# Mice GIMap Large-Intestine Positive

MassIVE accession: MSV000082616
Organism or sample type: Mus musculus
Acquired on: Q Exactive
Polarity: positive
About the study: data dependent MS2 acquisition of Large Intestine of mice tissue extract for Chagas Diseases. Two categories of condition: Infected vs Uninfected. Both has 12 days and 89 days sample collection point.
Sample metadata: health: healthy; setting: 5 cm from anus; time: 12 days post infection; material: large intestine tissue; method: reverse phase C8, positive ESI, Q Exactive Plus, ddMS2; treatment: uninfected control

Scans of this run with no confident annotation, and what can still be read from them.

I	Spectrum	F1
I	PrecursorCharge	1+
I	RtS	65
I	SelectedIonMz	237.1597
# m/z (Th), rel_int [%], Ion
55.0546, 10, C4H7+
61.0109, 55, 
69.0700, 11, C5H9+
70.0652, 20, C4H8N+
72.0809, 93, C4H10N+ from *CCCCN
84.0808, 22, C5H10N+
86.0965, 11, C5H12N+
107.0492, 100, C7H7O+ hydroxybenzyl
120.0808, 85, C8H10N+
129.1021, 9, C6H13N2O+ from *CC(=O)NCCCCN
130.0865, 10, C6H12NO2+
147.1127, 9, C6H15N2O2+
149.0599, 13, C9H9O2+ from *C(=O)CCc1ccc(O)cc1
152.0164, 16, 
166.0862, 21, C9H12NO2+ from *NC(=O)CCc1ccc(O)cc1
177.0118, 75, 
220.1331, 87, C13H18NO2+
237.1601, 69, C13H21N2O2+ (precursor)
Result: Likely N-(4-aminobutyl)-3-(4-hydroxyphenyl)propanimidic acid, NCCCCNC(=O)CCc1ccc(O)cc1 (C13H20N2O2, [M+H]+). Estimated probability 0.72.
Chance of each structure for C13H20N2O2 [M+H]+: N-(4-aminobutyl)-3-(4-hydroxyphenyl)propanimidic acid, NCCCCNC(=O)CCc1ccc(O)cc1 (72%); none of these (28%)

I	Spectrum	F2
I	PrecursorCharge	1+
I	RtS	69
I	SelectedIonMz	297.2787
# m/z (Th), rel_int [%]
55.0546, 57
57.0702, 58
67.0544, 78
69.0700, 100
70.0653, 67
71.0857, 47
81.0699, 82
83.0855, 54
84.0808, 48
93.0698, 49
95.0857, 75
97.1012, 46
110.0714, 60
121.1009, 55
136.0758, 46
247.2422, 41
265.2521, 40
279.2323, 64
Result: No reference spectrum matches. Formula: undetermined. Precursor loses CH4O to 265.2521. Low-mass fragments fit 97.1012 C7H13+, 95.0857 C7H11+, 93.0698 C7H9+, 84.0808 C5H10N+, 83.0855 C6H11+, 81.0699 C6H9+, 71.0857 C5H11+, 70.0653 C4H8N+, 69.0700 C5H9+, 67.0544 C5H7+, 57.0702 C4H9+, 55.0546 C4H7+.

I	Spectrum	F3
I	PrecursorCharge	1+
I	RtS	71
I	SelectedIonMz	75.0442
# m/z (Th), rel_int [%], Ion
56.9651, 23, 
57.0338, 100, C3H5O+
58.0291, 5, 
75.0441, 10, C3H7O2+ (precursor)
Result: C3H7O2+; most likely C3H6O2 as [M+H]+. No structure assigned. Estimated probability 0.98.
Chance of each structure: propionate, CCC(=O)O as [M+H]+ (21%); Reuterin, O=CCCO as [M+H]+ (13%); Hydroxyacetone, CC(=O)CO as [M+H]+ (11%); Glycerol, OCC(O)CO as [M+H-H2O]+ (5%); none of these (50%)

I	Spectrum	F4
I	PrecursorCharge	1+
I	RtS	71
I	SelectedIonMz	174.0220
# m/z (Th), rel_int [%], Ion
58.9953, 7, C2H3S+
72.0809, 6, 
84.0444, 6, C4H6NO+
84.0808, 10, 
85.0285, 6, C4H5O2+
86.0060, 100, C3H4NS+
86.0965, 27, 
114.0552, 6, C5H8NO2+
118.0653, 7, 
128.0166, 61, C5H6NOS+
128.0710, 8, 
128.1070, 12, 
132.0116, 35, C4H6NO2S+
132.1022, 5, 
133.0079, 9, 
143.9816, 6, 
146.0603, 46, 
174.0223, 35, C6H8NO3S+ (precursor)
Result: Best ion formula, uncertain: C6H8NO3S+. Estimated probability 0.59.
Chance of each structure for C6H7NO3S [M+H]+: CC(=O)C1=NC(C(=O)O)CS1 (in silico) (14%); none of these (86%)

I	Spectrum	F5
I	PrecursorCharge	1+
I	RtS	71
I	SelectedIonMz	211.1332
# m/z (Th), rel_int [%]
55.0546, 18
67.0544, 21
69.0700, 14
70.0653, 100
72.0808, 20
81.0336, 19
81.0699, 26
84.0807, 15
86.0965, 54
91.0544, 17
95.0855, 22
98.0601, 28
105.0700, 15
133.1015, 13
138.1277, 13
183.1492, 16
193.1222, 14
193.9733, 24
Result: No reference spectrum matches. Formula: undetermined. Precursor loses H2O to 193.1222. Low-mass fragments fit 138.1277 C9H16N+, 133.1015 C10H13+, 105.0700 C8H9+, 95.0855 C7H11+, 91.0544 C7H7+, 86.0965 C5H12N+, 81.0699 C6H9+, 81.0336 C5H5O+, 72.0808 C4H10N+, 69.0700 C5H9+, 67.0544 C5H7+, 55.0546 C4H7+.

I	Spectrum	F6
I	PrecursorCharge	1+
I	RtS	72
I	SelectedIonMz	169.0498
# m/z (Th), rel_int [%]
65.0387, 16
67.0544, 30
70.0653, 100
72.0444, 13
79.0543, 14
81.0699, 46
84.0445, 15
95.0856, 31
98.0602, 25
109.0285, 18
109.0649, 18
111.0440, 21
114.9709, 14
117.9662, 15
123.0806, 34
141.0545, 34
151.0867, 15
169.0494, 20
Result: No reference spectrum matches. Formula: undetermined. Precursor loses CO to 141.0545, C2H4O2 to 109.0285. Low-mass fragments fit 141.0545 C7H9O3+, 111.0440 C6H7O2+, 109.0649 C7H9O+, 109.0285 C6H5O2+, 81.0699 C6H9+, 79.0543 C6H7+, 67.0544 C5H7+, 65.0387 C5H5+.

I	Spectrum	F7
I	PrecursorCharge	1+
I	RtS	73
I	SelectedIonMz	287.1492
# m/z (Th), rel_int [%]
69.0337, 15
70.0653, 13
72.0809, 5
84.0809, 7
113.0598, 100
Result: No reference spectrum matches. Formula: undetermined. Low-mass fragments fit 113.0598 C6H9O2+, 84.0809 C5H10N+, 70.0653 C4H8N+, 69.0337 C4H5O+.

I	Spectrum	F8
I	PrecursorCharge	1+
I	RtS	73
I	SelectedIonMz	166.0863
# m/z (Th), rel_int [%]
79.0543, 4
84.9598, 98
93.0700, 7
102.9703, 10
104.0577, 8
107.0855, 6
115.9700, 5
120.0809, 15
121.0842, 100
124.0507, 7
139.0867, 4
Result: Best ion formula, uncertain: C9H12NO2+. Some main peaks are unassigned, so the spectrum may be mixed.

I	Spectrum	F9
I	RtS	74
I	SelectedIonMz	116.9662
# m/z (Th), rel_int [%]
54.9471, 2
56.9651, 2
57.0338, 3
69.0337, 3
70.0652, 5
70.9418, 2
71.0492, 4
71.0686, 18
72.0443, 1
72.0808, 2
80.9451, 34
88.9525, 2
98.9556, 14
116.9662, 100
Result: Likely inorganic or metal-containing ion. This scan alone may not settle the call. Estimated probability 0.78.

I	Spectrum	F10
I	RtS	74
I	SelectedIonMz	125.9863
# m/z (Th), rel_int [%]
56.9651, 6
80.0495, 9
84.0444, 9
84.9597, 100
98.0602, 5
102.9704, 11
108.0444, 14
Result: Likely calcium adduct ion: CaC3H4NO2+. Estimated probability 0.65.

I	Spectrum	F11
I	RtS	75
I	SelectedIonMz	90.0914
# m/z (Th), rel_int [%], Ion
56.9651, 56, 
70.0127, 6, 
70.0652, 6, 
72.0809, 100, C4H10N+
79.0179, 8, 
90.0914, 50, C4H12NO+ (precursor)
Result: [M+H]+ of C4H11NO; a weak lead is Dimethylethanolamine, CN(C)CCO or something close to it. Class: Organonitrogen compounds. Estimated probability 0.51.
Chance of each structure for C4H11NO [M+H]+: Dimethylethanolamine, CN(C)CCO (49%); none of these (51%)

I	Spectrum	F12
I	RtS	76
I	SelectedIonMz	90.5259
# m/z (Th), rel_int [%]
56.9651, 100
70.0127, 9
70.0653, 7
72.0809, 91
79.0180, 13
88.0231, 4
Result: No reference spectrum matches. Formula: undetermined.

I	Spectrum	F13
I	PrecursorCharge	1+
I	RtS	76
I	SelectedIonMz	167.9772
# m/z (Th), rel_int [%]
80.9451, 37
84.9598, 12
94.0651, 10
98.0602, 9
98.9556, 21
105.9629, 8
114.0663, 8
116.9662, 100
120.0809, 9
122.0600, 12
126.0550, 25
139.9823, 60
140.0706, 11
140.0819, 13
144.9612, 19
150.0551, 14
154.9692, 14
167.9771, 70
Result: Likely inorganic or metal-containing ion. This scan alone may not settle the call. Estimated probability 0.78.

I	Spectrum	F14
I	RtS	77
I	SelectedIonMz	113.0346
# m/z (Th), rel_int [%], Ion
69.0337, 16, 
70.0289, 42, C3H4NO+
95.0240, 3, C4H3N2O+
96.0080, 26, C4H2NO2+
113.0346, 100, C4H5N2O2+ (precursor)
Result: [M+H]+ of C4H4N2O2; a weak lead is Uracil, O=c1cc[nH]c(=O)[nH]1 or something close to it. Estimated probability 0.58.
Chance of each structure for C4H4N2O2 [M+H]+: Uracil, O=c1cc[nH]c(=O)[nH]1 (44%); none of these (56%)

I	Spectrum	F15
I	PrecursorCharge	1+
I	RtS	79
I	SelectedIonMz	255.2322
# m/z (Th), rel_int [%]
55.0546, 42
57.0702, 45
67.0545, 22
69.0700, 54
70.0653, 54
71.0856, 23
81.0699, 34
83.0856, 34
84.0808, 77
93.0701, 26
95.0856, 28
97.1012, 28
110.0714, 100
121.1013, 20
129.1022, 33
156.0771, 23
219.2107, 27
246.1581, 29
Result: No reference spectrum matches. Formula: undetermined. Precursor loses 2 H2O to 219.2107. Low-mass fragments fit 97.1012 C7H13+, 95.0856 C7H11+, 83.0856 C6H11+, 81.0699 C6H9+, 71.0856 C5H11+, 69.0700 C5H9+, 67.0545 C5H7+, 57.0702 C4H9+, 55.0546 C4H7+.

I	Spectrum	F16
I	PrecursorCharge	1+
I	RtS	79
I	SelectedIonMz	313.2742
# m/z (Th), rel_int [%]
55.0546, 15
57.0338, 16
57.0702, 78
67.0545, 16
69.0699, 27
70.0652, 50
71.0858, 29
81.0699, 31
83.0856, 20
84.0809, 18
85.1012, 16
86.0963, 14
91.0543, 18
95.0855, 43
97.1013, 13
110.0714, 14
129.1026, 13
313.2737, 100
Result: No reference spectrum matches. Formula: undetermined. Low-mass fragments fit 110.0714 C5H8N3+, 97.1013 C7H13+, 95.0855 C7H11+, 91.0543 C7H7+, 86.0963 C5H12N+, 85.1012 C6H13+, 84.0809 C5H10N+, 83.0856 C6H11+, 81.0699 C6H9+, 71.0858 C5H11+, 70.0652 C4H8N+, 69.0699 C5H9+, 67.0545 C5H7+, 57.0702 C4H9+, 57.0338 C3H5O+, 55.0546 C4H7+.

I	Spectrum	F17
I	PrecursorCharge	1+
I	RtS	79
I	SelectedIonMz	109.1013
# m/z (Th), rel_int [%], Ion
53.0390, 40, C4H5+
55.0546, 6, C4H7+
65.0387, 4, C5H5+
67.0544, 97, C5H7+
68.0496, 4, 
69.0700, 5, C5H9+
79.0543, 14, C6H7+
81.0336, 100, 
81.0700, 34, C6H9+
82.0651, 11, 
90.9033, 14, 
109.1012, 59, C8H13+ (precursor)
Result: The ion is C8H13+. Estimated probability 1.00.

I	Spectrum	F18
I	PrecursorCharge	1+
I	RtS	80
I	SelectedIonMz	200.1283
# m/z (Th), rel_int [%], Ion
67.0543, 24, C5H7+
69.0701, 25, C5H9+
70.0653, 59, C4H8N+
84.0445, 37, C4H6NO+
84.0808, 61, C5H10N+
86.0964, 71, C5H12N+
98.0601, 27, C5H8NO+
110.0714, 20, 
128.9512, 34, 
154.0863, 39, C8H12NO2+
154.1231, 25, C9H16NO+
154.1589, 34, 
155.0818, 22, 
169.9809, 20, 
176.9812, 75, 
182.0812, 20, 
182.1180, 21, C10H16NO2+
200.1280, 100, C10H18NO3+ (precursor)
Result: The ion is C10H18NO3+. This scan alone may not settle the call. Estimated probability 0.92.

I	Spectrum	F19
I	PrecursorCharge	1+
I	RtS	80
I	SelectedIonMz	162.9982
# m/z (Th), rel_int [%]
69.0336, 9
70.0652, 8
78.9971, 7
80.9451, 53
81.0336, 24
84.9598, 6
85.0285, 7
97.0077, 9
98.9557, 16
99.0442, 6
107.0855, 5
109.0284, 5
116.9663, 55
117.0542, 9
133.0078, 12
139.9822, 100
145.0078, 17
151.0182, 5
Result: Likely inorganic or metal-containing ion. This scan alone may not settle the call. Estimated probability 0.78.

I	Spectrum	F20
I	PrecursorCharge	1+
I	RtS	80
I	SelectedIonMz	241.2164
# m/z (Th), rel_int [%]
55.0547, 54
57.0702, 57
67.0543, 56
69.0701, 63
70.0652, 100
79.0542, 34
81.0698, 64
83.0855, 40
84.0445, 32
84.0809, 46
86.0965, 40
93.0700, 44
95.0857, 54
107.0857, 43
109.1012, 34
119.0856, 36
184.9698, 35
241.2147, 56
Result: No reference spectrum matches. Formula: undetermined. Low-mass fragments fit 109.1012 C8H13+, 95.0857 C7H11+, 83.0855 C6H11+, 81.0698 C6H9+, 69.0701 C5H9+, 67.0543 C5H7+, 57.0702 C4H9+, 55.0547 C4H7+.

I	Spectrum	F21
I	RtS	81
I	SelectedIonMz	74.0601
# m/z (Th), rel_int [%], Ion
56.0498, 83, C3H6N+
57.0338, 30, C3H5O+
74.0601, 100, C3H8NO+ (precursor)
Result: [M+H]+ of C3H7NO; best candidate, uncertain: Aminoacetone, CC(=O)CN. Estimated probability 0.52.
Chance of each structure for C3H7NO [M+H]+: Aminoacetone, CC(=O)CN (52%); none of these (48%)

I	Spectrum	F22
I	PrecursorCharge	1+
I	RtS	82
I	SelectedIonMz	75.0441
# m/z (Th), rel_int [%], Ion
56.9652, 25, 
57.0339, 100, C3H5O+
58.0291, 4, 
75.0442, 12, C3H7O2+ (precursor)
Result: C3H7O2+; most likely C3H6O2 as [M+H]+. No structure assigned. Estimated probability 0.98.
Chance of each structure: propionate, CCC(=O)O as [M+H]+ (21%); Reuterin, O=CCCO as [M+H]+ (13%); Hydroxyacetone, CC(=O)CO as [M+H]+ (11%); Glycerol, OCC(O)CO as [M+H-H2O]+ (5%); none of these (50%)

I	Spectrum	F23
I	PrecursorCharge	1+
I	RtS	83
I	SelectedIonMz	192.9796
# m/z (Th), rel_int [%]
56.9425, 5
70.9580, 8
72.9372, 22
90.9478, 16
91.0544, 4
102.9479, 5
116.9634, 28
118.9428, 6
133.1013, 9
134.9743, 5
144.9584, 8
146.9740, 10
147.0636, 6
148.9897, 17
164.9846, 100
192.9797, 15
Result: Likely iron adduct ion: FeC4H9O5+. Estimated probability 0.93.

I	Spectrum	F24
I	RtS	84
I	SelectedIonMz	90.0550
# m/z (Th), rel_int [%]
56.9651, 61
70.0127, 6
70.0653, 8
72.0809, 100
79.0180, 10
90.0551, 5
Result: The ion is C3H8NO2+. Some main peaks are unassigned, so the spectrum may be mixed.

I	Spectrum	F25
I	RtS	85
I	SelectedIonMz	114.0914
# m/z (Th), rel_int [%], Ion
55.0546, 1, C4H7+
68.0497, 11, C4H6N+
69.0337, 1, C4H5O+
69.0700, 9, C5H9+
70.0369, 1, 
71.0322, 2, 
72.0445, 3, C3H6NO+
72.0810, 1, C4H10N+
72.9372, 18, 
79.0543, 11, C6H7+
86.0602, 3, C4H8NO+
86.0713, 9, 
90.9478, 4, 
96.0809, 8, C6H10N+
97.0115, 2, 
97.0649, 2, C6H9O+
104.0820, 1, 
114.0914, 100, C6H12NO+ (precursor)
Result: [M+H]+ of C6H11NO; best candidate, uncertain: Caprolactam, OC1=NCCCCC1. Estimated probability 0.68.
Chance of each structure: Caprolactam, OC1=NCCCCC1 as [M+H]+ (68%); Aminocaproic acid, NCCCCCC(=O)O as [M+H-H2O]+ (4%); none of these (28%)
